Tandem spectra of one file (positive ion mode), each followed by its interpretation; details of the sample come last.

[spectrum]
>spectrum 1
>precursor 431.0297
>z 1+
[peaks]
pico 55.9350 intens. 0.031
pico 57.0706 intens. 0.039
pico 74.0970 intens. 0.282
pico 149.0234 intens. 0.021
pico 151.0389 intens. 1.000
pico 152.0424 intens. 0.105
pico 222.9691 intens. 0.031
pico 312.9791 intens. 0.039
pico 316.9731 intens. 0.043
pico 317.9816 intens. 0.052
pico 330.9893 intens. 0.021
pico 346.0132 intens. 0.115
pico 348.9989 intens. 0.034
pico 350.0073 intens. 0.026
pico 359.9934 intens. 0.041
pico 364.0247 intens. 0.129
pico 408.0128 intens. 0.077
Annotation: Low-mass fragments fit 151.0389 C8H7O3+, 74.0970 C4H12N+. No confident formula. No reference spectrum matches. tR 1.8 min.

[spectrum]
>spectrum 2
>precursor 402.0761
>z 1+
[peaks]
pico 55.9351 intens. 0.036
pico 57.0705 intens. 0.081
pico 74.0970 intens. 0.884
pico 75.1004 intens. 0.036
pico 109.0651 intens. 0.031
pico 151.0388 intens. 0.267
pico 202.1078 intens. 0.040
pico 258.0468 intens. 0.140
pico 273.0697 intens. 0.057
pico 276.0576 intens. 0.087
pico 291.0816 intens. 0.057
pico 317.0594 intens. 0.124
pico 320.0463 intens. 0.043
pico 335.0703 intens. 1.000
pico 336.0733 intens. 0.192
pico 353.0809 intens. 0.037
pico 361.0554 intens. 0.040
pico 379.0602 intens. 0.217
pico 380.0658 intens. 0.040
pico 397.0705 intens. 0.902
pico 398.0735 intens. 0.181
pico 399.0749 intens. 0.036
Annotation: Low-mass fragments fit 74.0970 C4H12N+, 57.0705 C4H9+. No confident formula. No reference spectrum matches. tR 1.8 min.

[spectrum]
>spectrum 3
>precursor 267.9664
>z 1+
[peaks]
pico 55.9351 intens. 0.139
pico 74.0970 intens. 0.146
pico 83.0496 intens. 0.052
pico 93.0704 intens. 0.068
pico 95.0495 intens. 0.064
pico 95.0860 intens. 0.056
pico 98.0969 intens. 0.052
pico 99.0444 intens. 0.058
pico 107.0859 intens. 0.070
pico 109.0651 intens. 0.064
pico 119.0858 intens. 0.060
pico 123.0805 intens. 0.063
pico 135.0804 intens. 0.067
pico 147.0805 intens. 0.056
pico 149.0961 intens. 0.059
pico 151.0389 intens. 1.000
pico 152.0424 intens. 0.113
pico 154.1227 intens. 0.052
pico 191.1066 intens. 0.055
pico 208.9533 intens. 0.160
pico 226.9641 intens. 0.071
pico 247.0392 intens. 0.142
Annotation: No confident formula. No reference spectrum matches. tR 1.8 min.

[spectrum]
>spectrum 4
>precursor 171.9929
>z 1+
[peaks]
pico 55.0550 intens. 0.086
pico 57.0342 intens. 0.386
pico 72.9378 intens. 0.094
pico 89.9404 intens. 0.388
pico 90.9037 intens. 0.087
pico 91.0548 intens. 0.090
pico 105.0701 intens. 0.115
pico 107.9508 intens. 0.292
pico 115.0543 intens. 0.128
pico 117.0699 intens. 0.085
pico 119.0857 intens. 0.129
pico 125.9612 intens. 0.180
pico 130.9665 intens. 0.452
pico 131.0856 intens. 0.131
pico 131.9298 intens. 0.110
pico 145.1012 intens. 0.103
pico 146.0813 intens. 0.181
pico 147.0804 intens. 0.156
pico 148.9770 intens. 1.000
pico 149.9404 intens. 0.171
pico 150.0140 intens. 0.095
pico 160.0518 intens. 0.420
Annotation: Likely iron adduct ion: FeC4H8N2O2+. A better scan would help confirm this. tR 1.8 min.

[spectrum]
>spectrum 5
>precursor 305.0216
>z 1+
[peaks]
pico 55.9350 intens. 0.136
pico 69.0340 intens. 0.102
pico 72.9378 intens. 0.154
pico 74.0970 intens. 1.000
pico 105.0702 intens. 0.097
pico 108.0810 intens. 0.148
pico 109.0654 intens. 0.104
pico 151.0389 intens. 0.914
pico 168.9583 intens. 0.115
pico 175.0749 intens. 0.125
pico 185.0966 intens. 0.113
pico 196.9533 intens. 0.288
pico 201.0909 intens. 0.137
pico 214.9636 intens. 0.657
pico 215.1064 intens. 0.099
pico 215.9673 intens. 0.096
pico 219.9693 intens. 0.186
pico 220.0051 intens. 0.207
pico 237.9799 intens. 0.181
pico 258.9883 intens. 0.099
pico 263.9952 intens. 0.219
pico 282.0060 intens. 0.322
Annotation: Low-mass fragments fit 151.0389 C8H7O3+, 74.0970 C4H12N+, 69.0340 C4H5O+. No confident formula. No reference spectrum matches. tR 1.8 min.

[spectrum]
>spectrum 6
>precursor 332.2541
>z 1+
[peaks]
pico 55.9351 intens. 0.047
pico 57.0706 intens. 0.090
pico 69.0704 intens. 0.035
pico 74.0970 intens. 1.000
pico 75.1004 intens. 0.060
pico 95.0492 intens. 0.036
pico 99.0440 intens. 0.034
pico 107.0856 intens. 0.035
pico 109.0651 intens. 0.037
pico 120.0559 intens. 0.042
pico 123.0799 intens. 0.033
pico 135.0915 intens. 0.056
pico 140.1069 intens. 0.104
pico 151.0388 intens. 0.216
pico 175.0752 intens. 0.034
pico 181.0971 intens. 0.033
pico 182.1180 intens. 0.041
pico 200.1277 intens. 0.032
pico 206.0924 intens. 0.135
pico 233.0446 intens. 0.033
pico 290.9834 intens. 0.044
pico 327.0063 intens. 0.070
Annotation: Low-mass fragments fit 140.1069 C8H14NO+, 74.0970 C4H12N+. Formula candidates: C16H34N3O4+ (68% of fragment height). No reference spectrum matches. tR 1.7 min.

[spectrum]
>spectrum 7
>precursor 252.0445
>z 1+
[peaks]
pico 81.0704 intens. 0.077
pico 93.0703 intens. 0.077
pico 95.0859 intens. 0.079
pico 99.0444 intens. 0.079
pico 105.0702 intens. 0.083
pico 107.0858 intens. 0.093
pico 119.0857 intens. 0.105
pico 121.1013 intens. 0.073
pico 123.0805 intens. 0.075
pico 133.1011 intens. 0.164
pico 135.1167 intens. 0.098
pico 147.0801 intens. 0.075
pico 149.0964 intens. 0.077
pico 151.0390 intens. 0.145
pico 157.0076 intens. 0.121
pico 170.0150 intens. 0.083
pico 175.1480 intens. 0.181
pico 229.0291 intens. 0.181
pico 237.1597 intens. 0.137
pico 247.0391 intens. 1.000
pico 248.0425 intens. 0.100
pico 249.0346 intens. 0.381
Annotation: Low-mass fragments fit 151.0390 C8H7O3+, 105.0702 C8H9+, 99.0444 C5H7O2+, 93.0703 C7H9+, 81.0704 C6H9+. No confident formula. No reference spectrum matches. tR 1.8 min.

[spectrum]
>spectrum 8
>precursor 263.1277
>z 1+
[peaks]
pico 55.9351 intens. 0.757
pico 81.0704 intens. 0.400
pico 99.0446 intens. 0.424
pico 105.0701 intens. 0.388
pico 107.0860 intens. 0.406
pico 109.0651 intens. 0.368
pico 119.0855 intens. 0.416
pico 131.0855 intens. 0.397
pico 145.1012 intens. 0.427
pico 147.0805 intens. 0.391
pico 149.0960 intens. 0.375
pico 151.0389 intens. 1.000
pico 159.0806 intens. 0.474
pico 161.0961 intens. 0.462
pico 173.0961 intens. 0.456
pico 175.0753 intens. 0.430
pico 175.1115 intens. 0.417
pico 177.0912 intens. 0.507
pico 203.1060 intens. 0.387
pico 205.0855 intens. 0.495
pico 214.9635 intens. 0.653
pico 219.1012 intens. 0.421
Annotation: Likely formula C15H18O4 ([M+H]+, ion C15H19O4+). tR 1.7 min.
Peak assignments: 81.0704: C6H9+; 99.0446: C5H7O2+; 105.0701: C8H9+; 107.0860: C8H11+; 109.0651: C7H9O+; 119.0855: C9H11+; 151.0389: C8H7O3+; 159.0806: C11H11O+; 161.0961: C11H13O+; 173.0961: C12H13O+; 175.0753: C11H11O2+; 175.1115: C12H15O+; 177.0912: C11H13O2+; 205.0855: C12H13O3+; 219.1012: C13H15O3+

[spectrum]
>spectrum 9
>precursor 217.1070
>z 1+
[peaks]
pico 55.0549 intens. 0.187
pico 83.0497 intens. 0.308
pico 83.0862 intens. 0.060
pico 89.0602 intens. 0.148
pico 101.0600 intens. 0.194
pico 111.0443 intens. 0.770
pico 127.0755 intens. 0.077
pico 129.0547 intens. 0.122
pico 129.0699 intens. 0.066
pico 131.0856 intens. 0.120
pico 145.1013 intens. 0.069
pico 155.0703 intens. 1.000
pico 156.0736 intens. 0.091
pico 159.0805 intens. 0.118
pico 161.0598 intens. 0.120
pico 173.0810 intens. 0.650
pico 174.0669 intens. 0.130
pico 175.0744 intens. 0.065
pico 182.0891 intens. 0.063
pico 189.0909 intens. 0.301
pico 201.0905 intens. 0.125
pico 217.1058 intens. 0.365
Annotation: Tentatively Lactone G (AA-DEG), O=C1CCCCC(=O)OCCOCCO1 or a related isomer (C10H16O5, [M+H]+). tR 1.8 min.
Peak assignments: 55.0549: C4H7+; 83.0497: C5H7O+; 83.0862: C6H11+; 89.0602: C4H9O2+; 101.0600: C5H9O2+; 111.0443: C6H7O2+; 127.0755: C7H11O2+; 129.0547: C6H9O3+; 155.0703: C8H11O3+; 173.0810: C8H13O4+; 217.1058: C10H17O5+ (precursor)
Structure candidates for C10H16O5 [M+H]+, most likely first: Lactone G (AA-DEG), O=C1CCCCC(=O)OCCOCCO1 (0.29); none of these (0.71)

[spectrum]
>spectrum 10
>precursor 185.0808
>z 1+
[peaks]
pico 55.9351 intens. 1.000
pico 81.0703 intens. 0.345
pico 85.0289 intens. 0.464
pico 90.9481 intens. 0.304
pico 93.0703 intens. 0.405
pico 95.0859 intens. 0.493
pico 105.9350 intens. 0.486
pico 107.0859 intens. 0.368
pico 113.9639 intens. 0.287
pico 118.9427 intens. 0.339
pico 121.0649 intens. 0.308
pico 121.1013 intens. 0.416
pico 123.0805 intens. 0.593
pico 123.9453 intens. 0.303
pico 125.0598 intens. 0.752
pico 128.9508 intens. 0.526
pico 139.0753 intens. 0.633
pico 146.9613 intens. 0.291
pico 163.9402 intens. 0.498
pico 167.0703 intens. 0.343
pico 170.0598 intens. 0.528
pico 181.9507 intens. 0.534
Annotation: Composition C9H13O4+; not identified further. tR 1.8 min.

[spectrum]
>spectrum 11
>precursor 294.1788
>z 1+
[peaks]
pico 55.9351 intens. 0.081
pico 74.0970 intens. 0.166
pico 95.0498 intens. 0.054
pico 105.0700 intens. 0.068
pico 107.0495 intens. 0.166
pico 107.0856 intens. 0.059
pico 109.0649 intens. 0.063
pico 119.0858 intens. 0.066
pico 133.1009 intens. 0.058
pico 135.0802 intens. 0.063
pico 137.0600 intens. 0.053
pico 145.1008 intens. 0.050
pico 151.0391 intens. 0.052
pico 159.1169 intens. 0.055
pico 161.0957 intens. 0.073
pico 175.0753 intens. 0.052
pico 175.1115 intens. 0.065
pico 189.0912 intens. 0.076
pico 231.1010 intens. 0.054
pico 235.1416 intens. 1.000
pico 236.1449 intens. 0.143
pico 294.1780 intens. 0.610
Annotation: Low-mass fragments fit 109.0649 C7H9O+, 107.0856 C8H11+, 95.0498 C6H7O+, 74.0970 C4H12N+. No confident formula. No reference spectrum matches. tR 1.7 min.

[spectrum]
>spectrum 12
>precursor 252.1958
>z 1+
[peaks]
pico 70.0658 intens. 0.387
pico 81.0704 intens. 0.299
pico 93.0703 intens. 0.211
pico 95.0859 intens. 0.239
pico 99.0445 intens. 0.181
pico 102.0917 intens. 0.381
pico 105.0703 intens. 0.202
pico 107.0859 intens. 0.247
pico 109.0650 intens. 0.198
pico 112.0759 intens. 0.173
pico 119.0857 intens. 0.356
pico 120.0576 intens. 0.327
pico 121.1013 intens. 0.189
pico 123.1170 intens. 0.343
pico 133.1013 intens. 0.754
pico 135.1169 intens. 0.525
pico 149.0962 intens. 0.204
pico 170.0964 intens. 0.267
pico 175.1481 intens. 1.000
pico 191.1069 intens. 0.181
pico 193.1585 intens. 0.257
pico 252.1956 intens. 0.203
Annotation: Best ion formula, uncertain: C15H26NO2+. tR 1.9 min.
Peak assignments: 70.0658: C4H8N+; 81.0704: C6H9+; 93.0703: C7H9+; 95.0859: C7H11+; 99.0445: C5H7O2+; 102.0917: C5H12NO+; 105.0703: C8H9+; 107.0859: C8H11+; 109.0650: C7H9O+; 112.0759: C6H10NO+; 119.0857: C9H11+; 120.0576: C8H8O+•; 123.1170: C9H15+; 135.1169: C10H15+; 175.1481: C13H19+; 193.1585: C13H21O+; 252.1956: C15H26NO2+ (precursor)

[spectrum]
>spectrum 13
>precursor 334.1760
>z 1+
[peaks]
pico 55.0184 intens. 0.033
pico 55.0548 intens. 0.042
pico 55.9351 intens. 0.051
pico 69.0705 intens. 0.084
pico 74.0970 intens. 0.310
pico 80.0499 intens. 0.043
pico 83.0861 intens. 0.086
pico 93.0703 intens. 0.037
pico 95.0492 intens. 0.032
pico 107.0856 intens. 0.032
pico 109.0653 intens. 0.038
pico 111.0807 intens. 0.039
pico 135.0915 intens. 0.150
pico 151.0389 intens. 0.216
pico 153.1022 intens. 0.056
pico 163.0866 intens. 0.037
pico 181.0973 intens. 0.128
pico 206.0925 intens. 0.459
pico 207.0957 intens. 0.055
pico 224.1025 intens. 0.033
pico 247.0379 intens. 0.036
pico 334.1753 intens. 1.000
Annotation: Best ion formula, uncertain: C17H24N3O4+. This spectrum alone may not be enough to confirm it. tR 1.8 min.
Peak assignments: 55.0184: C3H3O+; 55.0548: C4H7+; 69.0705: C5H9+; 74.0970: C4H12N+; 80.0499: C5H6N+; 83.0861: C6H11+; 93.0703: C7H9+; 95.0492: C6H7O+; 107.0856: C8H11+; 109.0653: C7H9O+; 111.0807: C7H11O+; 151.0389: C8H7O3+; 153.1022: C8H13N2O+; 163.0866: C9H11N2O+; 181.0973: C9H13N2O2+; 206.0925: C10H12N3O2+; 334.1753: C17H24N3O4+ (precursor)
Structure candidates for C17H23N3O4 [M+H]+, most likely first: Ala-Pro-Phe, CC(N)C(=O)N1CCCC1C(=O)NC(Cc1ccccc1)C(=O)O (0.34); none of these (0.66)

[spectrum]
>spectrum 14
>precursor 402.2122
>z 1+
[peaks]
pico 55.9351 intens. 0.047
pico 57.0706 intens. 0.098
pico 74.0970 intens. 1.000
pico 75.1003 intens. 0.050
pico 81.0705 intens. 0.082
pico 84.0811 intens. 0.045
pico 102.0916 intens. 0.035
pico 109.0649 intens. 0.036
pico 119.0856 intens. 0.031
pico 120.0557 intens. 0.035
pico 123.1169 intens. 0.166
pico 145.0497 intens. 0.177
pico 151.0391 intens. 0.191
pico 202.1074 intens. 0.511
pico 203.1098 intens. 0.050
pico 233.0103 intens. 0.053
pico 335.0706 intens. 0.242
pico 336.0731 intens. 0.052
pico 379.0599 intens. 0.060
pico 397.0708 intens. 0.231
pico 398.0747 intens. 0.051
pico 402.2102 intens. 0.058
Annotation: Best ion formula, uncertain: C19H32NO8+. tR 1.7 min.
Peak assignments: 57.0706: C4H9+; 74.0970: C4H12N+; 81.0705: C6H9+; 84.0811: C5H10N+; 123.1169: C9H15+; 145.0497: C6H9O4+; 151.0391: C8H7O3+; 202.1074: C9H16NO4+; 402.2102: C19H32NO8+ (precursor)

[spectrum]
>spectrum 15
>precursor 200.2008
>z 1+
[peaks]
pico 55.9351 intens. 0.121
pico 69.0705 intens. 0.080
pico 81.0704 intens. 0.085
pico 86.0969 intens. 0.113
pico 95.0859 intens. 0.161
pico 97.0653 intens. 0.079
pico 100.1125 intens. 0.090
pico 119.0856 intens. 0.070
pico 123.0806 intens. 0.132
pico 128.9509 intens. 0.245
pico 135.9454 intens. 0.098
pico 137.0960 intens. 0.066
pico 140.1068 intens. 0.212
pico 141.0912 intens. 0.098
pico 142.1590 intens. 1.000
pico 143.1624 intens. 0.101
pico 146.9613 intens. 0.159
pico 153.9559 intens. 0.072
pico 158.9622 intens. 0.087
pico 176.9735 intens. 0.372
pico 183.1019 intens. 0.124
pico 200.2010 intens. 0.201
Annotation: Likely formula C12H25NO ([M+H]+, ion C12H26NO+). tR 1.7 min.

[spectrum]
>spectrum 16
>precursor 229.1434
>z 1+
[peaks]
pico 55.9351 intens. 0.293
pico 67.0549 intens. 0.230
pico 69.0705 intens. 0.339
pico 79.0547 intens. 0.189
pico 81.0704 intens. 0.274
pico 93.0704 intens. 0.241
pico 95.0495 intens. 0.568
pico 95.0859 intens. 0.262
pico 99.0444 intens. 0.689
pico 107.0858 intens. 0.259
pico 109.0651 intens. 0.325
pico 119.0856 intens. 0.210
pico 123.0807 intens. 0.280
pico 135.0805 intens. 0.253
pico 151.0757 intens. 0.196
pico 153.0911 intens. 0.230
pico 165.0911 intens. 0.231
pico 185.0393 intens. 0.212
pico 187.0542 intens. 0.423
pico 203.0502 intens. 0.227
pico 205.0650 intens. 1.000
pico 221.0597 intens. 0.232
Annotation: Best ion formula, uncertain: C12H21O4+. tR 1.7 min.
Peak assignments: 67.0549: C5H7+; 69.0705: C5H9+; 79.0547: C6H7+; 81.0704: C6H9+; 93.0704: C7H9+; 95.0495: C6H7O+; 95.0859: C7H11+; 99.0444: C5H7O2+; 107.0858: C8H11+; 109.0651: C7H9O+; 119.0856: C9H11+; 151.0757: C9H11O2+; 153.0911: C9H13O2+; 165.0911: C10H13O2+

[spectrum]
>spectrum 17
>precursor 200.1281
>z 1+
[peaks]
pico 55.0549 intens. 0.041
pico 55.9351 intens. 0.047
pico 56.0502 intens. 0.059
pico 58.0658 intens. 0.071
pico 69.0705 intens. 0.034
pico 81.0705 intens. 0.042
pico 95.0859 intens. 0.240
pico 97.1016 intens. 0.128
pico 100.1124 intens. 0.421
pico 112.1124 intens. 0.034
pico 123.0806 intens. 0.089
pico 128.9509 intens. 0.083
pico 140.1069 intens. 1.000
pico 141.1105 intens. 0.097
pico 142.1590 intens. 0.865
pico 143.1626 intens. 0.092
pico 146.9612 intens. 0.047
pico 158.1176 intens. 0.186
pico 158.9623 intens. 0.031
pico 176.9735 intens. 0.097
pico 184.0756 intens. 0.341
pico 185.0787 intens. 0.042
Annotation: Mass differences fit C2H2O to 158.1176, C2H4O2 to 140.1069. Low-mass fragments fit 158.1176 C8H16NO2+, 140.1069 C8H14NO+, 100.1124 C6H14N+, 97.1016 C7H13+, 95.0859 C7H11+. No confident formula. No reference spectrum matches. tR 1.9 min.

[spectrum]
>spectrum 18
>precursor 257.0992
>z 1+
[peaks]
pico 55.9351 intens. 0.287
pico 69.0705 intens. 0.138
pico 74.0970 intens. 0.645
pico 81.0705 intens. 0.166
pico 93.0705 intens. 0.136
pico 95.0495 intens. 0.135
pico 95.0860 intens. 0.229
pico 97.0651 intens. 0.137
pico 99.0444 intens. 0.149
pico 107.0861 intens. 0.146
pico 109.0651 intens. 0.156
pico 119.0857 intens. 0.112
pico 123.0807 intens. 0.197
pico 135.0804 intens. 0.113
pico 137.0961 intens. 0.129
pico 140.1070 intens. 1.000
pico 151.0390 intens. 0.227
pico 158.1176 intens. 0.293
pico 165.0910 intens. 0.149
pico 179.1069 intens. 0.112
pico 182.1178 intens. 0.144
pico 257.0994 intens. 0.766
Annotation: Low-mass fragments fit 119.0857 C9H11+, 107.0861 C8H11+, 99.0444 C5H7O2+, 97.0651 C6H9O+, 95.0860 C7H11+, 95.0495 C6H7O+, 93.0705 C7H9+, 81.0705 C6H9+, 69.0705 C5H9+. No confident formula. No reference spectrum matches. tR 1.8 min.

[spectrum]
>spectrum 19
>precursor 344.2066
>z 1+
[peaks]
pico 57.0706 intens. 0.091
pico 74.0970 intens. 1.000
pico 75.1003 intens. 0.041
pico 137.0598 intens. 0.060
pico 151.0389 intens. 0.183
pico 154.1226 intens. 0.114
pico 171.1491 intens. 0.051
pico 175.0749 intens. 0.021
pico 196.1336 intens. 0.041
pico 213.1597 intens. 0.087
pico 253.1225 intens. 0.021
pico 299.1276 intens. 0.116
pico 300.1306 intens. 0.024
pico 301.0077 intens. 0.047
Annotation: Best ion formula, uncertain: C17H30NO6+. tR 1.8 min.
Peak assignments: 57.0706: C4H9+; 137.0598: C8H9O2+; 151.0389: C8H7O3+; 154.1226: C9H16NO+; 196.1336: C11H18NO2+

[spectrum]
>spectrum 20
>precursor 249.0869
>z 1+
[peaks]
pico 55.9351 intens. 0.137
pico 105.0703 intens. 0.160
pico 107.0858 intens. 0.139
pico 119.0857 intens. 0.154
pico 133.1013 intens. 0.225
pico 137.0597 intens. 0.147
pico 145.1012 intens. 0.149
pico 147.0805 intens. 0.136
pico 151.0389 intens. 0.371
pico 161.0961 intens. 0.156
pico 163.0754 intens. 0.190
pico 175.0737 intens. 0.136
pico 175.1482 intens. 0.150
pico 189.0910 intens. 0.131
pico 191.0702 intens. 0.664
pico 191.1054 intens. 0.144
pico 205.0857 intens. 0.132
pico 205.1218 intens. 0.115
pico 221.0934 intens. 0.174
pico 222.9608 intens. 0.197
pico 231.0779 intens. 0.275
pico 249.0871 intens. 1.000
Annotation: Likely formula C12H12N2O4 ([M+H]+, ion C12H13N2O4+). tR 1.9 min.
Peak assignments: 105.0703: C8H9+; 107.0858: C8H11+; 119.0857: C9H11+; 137.0597: C8H9O2+; 151.0389: C8H7O3+; 161.0961: C11H13O+; 163.0754: C10H11O2+; 191.0702: C11H11O3+; 221.0934: C11H13N2O3+; 231.0779: C12H11N2O3+; 249.0871: C12H13N2O4+ (precursor)
Structure candidates for C12H12N2O4 [M+H]+, most likely first: 4-Hydroxyphenobarbital, CCC1(c2ccc(O)cc2)C(=O)NC(=O)NC1=O (0.17); COc1ccc(C=Cc2n[nH]c(=O)o2)c(OC)c1 (0.05); COc1ccc(OC)c(C=Cc2n[nH]c(=O)o2)c1 (0.04); COc1cc(C=Cc2n[nH]c(=O)o2)cc(OC)c1 (0.04); COc1ccc(C=Cc2n[nH]c(=O)o2)cc1OC (0.03); none of these (0.67)

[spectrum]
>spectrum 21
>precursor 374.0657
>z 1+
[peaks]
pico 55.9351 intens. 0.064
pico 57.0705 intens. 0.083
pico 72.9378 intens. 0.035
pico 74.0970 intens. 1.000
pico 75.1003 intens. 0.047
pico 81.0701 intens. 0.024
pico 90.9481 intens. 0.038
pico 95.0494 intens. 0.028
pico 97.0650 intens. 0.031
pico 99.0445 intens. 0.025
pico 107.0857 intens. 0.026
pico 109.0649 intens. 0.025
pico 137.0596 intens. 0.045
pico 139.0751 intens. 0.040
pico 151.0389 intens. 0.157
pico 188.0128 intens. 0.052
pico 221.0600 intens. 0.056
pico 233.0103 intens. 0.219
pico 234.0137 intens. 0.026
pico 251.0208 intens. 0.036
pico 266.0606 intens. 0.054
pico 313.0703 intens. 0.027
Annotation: Low-mass fragments fit 151.0389 C8H7O3+, 74.0970 C4H12N+, 57.0705 C4H9+. No confident formula. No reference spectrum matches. tR 1.7 min.

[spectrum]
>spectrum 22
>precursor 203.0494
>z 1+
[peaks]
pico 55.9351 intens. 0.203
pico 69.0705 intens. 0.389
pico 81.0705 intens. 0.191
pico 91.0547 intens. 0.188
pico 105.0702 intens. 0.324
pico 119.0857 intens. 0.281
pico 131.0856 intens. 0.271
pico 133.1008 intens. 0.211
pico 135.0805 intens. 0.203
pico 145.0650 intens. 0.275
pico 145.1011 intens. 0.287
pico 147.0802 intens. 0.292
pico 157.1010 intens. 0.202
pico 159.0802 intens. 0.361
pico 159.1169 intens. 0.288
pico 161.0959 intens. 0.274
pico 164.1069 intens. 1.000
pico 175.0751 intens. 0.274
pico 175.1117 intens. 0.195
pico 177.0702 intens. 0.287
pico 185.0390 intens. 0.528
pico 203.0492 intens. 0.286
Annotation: Mass differences fit H2O to 185.0390. Low-mass fragments fit 91.0547 C7H7+, 81.0705 C6H9+, 69.0705 C5H9+. No confident formula. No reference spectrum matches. tR 1.7 min.

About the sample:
Source given for the study: environmental samples
Mass spectrometer: Q Exactive HF
Study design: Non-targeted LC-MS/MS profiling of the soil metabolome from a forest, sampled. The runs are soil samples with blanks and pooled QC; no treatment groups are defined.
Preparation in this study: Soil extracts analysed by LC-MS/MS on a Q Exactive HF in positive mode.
Method: positive mode LC-MS/MS, Q Exactive HF
Material: forest soil
Setting: forest
Data set: Tuebingen Forest Soil Meta-Metabolome
